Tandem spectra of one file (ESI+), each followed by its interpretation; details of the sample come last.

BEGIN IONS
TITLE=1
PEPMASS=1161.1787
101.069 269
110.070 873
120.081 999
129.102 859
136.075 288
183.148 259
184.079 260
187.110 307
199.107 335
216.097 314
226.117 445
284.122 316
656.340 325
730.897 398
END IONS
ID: Fragments with one fitting formula: 101.069 C4H9N2O+. Formula: undetermined. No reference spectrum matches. Observed at 6.5 min.

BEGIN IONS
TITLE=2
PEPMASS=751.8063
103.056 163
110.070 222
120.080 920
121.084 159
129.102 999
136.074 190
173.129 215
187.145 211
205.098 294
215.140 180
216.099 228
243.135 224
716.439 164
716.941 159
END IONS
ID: Formula: undetermined. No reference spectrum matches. Observed at 6.6 min.

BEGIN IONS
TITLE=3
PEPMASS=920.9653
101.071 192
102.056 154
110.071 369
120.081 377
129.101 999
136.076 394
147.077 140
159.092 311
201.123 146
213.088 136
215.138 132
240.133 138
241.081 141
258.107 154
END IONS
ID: Fragments with one fitting formula: 102.056 C4H8NO2+, 101.071 C4H9N2O+. Formula: undetermined. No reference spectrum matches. Observed at 6.5 min.

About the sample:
Source: Homo sapiens
Mass spectrometer: maXis
Material: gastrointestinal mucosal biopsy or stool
Method: aqueous extract, maXis
Dataset: Human dataset
